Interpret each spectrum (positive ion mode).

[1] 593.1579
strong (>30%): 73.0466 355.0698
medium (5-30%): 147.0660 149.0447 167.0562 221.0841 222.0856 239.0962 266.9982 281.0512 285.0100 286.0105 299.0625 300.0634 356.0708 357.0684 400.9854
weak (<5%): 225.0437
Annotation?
Small ions: 167.0562 C6H7N4O2+, 147.0660 C7H7N4+. Retention time: 1348 s.

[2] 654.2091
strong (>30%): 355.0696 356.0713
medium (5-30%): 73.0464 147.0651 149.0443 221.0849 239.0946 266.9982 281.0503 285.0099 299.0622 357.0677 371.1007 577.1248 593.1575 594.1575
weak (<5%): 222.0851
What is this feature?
Small ions: 149.0443 C5H9O5+, 147.0651 C6H11O4+. Retention time: 1348 s.

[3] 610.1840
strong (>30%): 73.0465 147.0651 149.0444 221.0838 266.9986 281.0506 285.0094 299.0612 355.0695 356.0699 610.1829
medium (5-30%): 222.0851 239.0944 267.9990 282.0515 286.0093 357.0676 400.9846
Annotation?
Small ions: 149.0444 C5H9O5+, 147.0651 C6H11O4+. Retention time: 1371 s.

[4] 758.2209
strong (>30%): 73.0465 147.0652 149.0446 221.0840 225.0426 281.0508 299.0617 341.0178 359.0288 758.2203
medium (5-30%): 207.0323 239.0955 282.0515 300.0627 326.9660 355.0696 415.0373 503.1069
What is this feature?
Small ions: 149.0446 C5H9O5+, 147.0652 C6H11O4+. Retention time: 1408 s.

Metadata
MS platform: impact II
Run type: blank
Study: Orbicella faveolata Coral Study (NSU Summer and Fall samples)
